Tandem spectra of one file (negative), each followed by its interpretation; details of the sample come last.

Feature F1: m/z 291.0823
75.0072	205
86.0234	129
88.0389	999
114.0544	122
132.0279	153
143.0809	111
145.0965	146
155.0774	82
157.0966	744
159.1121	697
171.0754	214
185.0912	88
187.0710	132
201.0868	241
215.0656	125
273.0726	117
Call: EDTA, O=C(O)CN(CCN(CC(=O)O)CC(=O)O)CC(=O)O; C10H16N2O8, [M-H]-. No standard was run. Retention 682 s. Collision energy 40.

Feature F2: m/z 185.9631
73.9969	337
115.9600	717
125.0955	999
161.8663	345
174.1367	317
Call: Likely inorganic or metal-containing ion. A better scan would help confirm this. Retention 682 s. Collision energy 35.

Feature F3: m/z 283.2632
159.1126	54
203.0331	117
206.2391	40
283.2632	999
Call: Ion formula C18H35O2-; adduct and structure open. Retention 686 s. Collision energy 40.

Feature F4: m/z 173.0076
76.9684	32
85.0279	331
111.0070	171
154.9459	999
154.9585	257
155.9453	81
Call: Tentative composition C6H5O6-. A better scan would help confirm this. Much of the strong signal is not assigned to this ion. The spectrum may be mixed. Retention 693 s. Collision energy 35.

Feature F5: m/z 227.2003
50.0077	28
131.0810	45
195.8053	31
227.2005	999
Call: Tentative composition C14H27O2-. Retention 693 s. Collision energy 35.

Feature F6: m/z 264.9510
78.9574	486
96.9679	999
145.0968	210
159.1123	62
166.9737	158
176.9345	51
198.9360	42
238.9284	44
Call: C3H7O10P2-; most likely C3H8O10P2 as [M-H]-. No structure assigned. Much of the strong signal is not assigned to this ion. The spectrum may be mixed. Retention 704 s. Collision energy 40.

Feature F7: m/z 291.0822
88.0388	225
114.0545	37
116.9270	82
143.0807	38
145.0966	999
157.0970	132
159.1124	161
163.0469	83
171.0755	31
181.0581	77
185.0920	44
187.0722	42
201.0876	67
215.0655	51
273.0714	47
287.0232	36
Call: Tentatively EDTA, O=C(O)CN(CCN(CC(=O)O)CC(=O)O)CC(=O)O (C10H16N2O8, [M-H]-). Retention 707 s. Collision energy 40.

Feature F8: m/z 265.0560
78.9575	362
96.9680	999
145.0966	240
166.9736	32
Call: Likely inorganic or metal-containing ion. Retention 714 s. Collision energy 40.

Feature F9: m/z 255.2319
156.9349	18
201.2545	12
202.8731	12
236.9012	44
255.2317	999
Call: Ion formula C16H31O2-; adduct and structure open. Retention 714 s. Collision energy 35.

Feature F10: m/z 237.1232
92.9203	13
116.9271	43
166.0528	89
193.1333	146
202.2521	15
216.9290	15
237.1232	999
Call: Tentative composition C12H17N2O3-. A better scan would help confirm this. Retention 721 s. Collision energy 35.

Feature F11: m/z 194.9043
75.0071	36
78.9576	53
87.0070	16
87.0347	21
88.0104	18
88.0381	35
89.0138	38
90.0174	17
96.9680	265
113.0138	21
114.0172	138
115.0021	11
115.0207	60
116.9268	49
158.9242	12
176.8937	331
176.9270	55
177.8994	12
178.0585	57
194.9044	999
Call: Likely inorganic or metal-containing ion. Retention 731 s. Collision energy 35.

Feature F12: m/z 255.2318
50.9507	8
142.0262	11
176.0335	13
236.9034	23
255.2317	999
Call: Ion formula C16H31O2-; adduct and structure open. Retention 740 s. Collision energy 35.

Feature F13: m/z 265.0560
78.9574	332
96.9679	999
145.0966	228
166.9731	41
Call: Likely inorganic or metal-containing ion. Retention 741 s. Collision energy 40.

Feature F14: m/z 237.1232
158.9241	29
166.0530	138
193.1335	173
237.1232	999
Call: Tentative composition C12H17N2O3-. Retention 747 s. Collision energy 35.
Annotated peaks: m/z 237.1232 precursor; m/z 193.1335 C11H17N2O- loss of CO2

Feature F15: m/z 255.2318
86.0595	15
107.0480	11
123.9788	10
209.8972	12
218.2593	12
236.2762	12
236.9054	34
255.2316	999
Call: Tentative composition C16H31O2-. Retention 766 s. Collision energy 35.

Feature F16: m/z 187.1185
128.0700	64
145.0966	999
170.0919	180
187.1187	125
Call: Tentatively Homoarginine, N=C(N)NCCCCC(N)C(=O)O (C7H16N4O2, [M-H]-). Much of the strong signal is not assigned to this ion. Retention 770 s. Collision energy 35.

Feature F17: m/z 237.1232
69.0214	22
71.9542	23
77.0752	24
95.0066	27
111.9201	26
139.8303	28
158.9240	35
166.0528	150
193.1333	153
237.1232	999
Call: Tentative composition C12H17N2O3-. A better scan would help confirm this. Retention 777 s. Collision energy 35.

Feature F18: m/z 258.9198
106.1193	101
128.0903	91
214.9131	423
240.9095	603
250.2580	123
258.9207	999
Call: Likely inorganic or metal-containing ion. A better scan would help confirm this. Retention 790 s. Collision energy 35.

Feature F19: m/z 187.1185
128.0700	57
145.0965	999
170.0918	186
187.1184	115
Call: Tentatively Homoarginine, N=C(N)NCCCCC(N)C(=O)O (C7H16N4O2, [M-H]-). Much of the strong signal is not assigned to this ion. Retention 794 s. Collision energy 35.

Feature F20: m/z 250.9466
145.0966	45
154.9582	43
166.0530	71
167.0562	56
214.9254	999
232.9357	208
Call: Likely inorganic or metal-containing ion. Retention 794 s. Collision energy 35.

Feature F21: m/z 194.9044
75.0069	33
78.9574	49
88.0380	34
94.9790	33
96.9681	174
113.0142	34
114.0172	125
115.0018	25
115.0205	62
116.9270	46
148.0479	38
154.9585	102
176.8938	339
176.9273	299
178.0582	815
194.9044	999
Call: Likely inorganic or metal-containing ion. The spectrum may be mixed. Retention 797 s. Collision energy 35.

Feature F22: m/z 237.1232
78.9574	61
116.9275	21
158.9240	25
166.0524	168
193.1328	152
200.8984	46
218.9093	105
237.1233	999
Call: Tentative composition C12H17N2O3-. A better scan would help confirm this. Retention 800 s. Collision energy 35.

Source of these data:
Sample origin: Mus musculus
Mass spectrometer: Thermo Q Exactive Orbitrap
Sample metadata: material: maternal serum; genotype: Akita diabetic dam; time: embryonic day 18; treatment: 13C-glucose infusion of dam for 3 hours; health: diabetic pregnancy (hyperglycemic)
Project: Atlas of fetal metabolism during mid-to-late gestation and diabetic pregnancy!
